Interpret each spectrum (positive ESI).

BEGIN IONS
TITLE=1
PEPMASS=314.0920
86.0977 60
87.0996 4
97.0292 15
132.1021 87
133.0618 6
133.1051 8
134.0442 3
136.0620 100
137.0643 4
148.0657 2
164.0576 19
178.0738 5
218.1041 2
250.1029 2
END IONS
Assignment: Likely formula C11H15N5O4S ([M+H]+, ion C11H16N5O4S+). It comes off at 21 s.

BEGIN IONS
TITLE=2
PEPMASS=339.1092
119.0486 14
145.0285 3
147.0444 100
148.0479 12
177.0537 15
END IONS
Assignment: [M+H]+ of C16H18O8; a weak lead is 4-P-Coumaroylquinic acid, O=C(C=Cc1ccc(O)cc1)OC1C(O)CC(O)(C(=O)O)CC1O or something close to it. Confidence 0.58. It comes off at 187 s.
Possible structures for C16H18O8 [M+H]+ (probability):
O=C(C=Cc1ccc(O)cc1)OC1CC(O)(C(=O)O)CC(O)C1O, p=30%
4-P-Coumaroylquinic acid, O=C(C=Cc1ccc(O)cc1)OC1C(O)CC(O)(C(=O)O)CC1O, p=12%
other, p=58%
Peaks:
119.0486 = C8H7O+
147.0444 = C9H7O2+
177.0537 = C10H9O3+

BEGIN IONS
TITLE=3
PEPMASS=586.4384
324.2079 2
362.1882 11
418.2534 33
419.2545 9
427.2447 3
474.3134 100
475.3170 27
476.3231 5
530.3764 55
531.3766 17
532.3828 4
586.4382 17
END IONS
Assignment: Likely formula C36H60NO3P ([M+H]+, ion C36H61NO3P+). Confidence 0.82. It comes off at 673 s.
Possible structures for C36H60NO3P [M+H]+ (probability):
CCCCN(CCCC)P(=O)(Oc1ccc(C(C)(C)C)cc1C(C)(C)C)Oc1ccc(C(C)(C)C)cc1C(C)(C)C (in silico), p=11%
CC(C)(C)c1cc(C(C)(C)C)c(OP(N)(=O)Oc2c(C(C)(C)C)cc(C(C)(C)C)cc2C(C)(C)C)c(C(C)(C)C)c1 (in silico), p=3%
other, p=86%
Peaks:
362.1882 = C20H29NO3P+
474.3134 = C28H45NO3P+
530.3764 = C32H53NO3P+
586.4382 = precursor

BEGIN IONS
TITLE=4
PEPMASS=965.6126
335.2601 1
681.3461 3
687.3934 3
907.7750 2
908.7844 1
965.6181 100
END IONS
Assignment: Ion formula probably C53H90O13P+. It comes off at 644 s.

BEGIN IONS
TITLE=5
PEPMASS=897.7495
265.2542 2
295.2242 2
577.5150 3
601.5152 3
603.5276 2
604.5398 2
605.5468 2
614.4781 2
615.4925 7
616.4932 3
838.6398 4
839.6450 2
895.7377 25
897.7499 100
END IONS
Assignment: Composition C55H102NaO7+; not identified further. It comes off at 683 s.

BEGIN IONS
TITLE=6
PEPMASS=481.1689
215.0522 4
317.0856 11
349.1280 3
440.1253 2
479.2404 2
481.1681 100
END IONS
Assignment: [M+Na]+ of C21H30O11; a weak lead is Gein, C=CCc1ccc(OC2OC(COC3OCC(O)C(O)C3O)C(O)C(O)C2O)c(OC)c1 or something close to it. Confidence 0.52. It comes off at 237 s.
Possible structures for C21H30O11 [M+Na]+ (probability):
Gein, C=CCc1ccc(OC2OC(COC3OCC(O)C(O)C3O)C(O)C(O)C2O)c(OC)c1, p=14%
Eugenol O-[a-Arabinofuranosyl-(1->6)-b-glucopyranoside], C=CCc1ccc(OC2OC(COC3OC(CO)C(O)C3O)C(O)C(O)C2O)c(OC)c1, p=9%
2-Methoxy-4-allylphenyl 6-O-apio-furanosyl-glucopyranoside, C=CCc1ccc(OC2OC(COC3OCC(O)(CO)C3O)C(O)C(O)C2O)c(OC)c1, p=9%
other, p=68%
Peaks:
215.0522 = C7H12NaO6+
481.1681 = precursor

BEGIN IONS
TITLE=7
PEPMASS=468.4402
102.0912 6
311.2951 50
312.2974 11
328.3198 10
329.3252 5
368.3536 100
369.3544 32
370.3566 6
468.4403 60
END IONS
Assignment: [M+H]+ of C29H57NO3; a weak lead is CCCCCCCCCCCCCCCCCC(=O)OCCN1C(C)(C)CC(O)CC1(C)C or something close to it. Likely class: Fatty Acyls. Confidence 0.63. It comes off at 508 s.
Possible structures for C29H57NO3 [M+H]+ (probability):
CCCCCCCCCCCCCCCCCC(=O)OCCN1C(C)(C)CC(O)CC1(C)C, p=63%
other, p=37%
Peaks:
102.0912 = C5H12NO+
311.2951 = C20H39O2+
328.3198 = C20H42NO2+
368.3536 = C23H46NO2+
468.4403 = precursor

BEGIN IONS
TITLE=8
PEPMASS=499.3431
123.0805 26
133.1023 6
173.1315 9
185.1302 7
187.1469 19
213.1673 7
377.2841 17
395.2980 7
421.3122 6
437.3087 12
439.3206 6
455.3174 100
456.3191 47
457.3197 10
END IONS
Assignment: No confident formula. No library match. It comes off at 435 s.

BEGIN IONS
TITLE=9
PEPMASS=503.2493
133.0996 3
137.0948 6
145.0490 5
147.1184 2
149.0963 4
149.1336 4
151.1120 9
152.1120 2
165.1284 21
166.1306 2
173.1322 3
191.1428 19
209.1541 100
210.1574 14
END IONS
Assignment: [M+H]+ of C24H38O11; a weak lead is CC1=C(C=CC(C)OC2OC(COC3OCC(O)C(O)C3O)C(O)C(O)C2O)C(C)(C)CC(=O)C1 or something close to it. Confidence 0.50. It comes off at 235 s.
Possible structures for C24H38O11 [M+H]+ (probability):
CC1=C(C=CC(C)OC2OC(COC3OCC(O)C(O)C3O)C(O)C(O)C2O)C(C)(C)CC(=O)C1, p=25%
CC1=CC(=O)CC(C)(C)C1C=CC(C)OC1OC(COC2OC(CO)C(O)C2O)C(O)C(O)C1O, p=7%
CC1=C(C=CC(C)OC2OC(CO)C(O)C(O)C2OC2OCC(O)(CO)C2O)C(C)(C)CC(=O)C1, p=5%
3-Oxo-alpha-ionol 9-[apiosyl-(1->6)-glucoside], CC1=CC(=O)CC(C)(C)C1C=CC(C)OC1OC(COC2OCC(O)(CO)C2O)C(O)C(O)C1O, p=3%
other, p=60%
Peaks:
145.0490 = C6H9O4+
151.1120 = C10H15O+
165.1284 = C11H17O+
191.1428 = C13H19O+
209.1541 = C13H21O2+

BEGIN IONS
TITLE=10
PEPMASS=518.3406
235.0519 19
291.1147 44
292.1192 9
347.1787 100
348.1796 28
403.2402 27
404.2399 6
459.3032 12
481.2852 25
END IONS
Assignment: Likely formula C30H45O4P ([M+NH4]+, ion C30H49NO4P+). Confidence 0.81. It comes off at 591 s.
Possible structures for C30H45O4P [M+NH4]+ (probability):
CC(=O)OP(Oc1ccc(C(C)(C)C)cc1C(C)(C)C)Oc1ccc(C(C)(C)C)cc1C(C)(C)C (in silico), p=20%
other, p=80%
Peaks:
235.0519 = C12H12O3P+
291.1147 = C16H20O3P+
347.1787 = C20H28O3P+
403.2402 = C24H36O3P+
459.3032 = C28H44O3P+

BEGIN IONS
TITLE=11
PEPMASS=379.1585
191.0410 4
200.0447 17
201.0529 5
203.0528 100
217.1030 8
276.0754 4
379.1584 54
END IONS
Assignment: Ion formula probably C14H28NaO10+. Confidence 0.58. It comes off at 36 s.
Possible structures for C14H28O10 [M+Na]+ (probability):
CCC(O)C(O)C(OC1OC(CO)C(O)C(O)C1O)C(CO)OC, p=13%
CC(C)C(O)C(O)C(OC1OC(CO)C(O)C(O)C1O)C(O)CO, p=9%
other, p=78%
Peaks:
203.0528 = C6H12NaO6+
379.1584 = precursor

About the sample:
Source given for the study: food metagenome
MS platform: maXis
Study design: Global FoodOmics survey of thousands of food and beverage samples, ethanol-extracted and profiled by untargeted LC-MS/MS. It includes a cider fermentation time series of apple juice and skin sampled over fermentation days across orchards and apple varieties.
This injection: material: beverage; method: C18 reverse phase, positive ESI, maXis Impact HD; extract: ethanol-water
Data set: GFOP - Food - Plate1-26;28
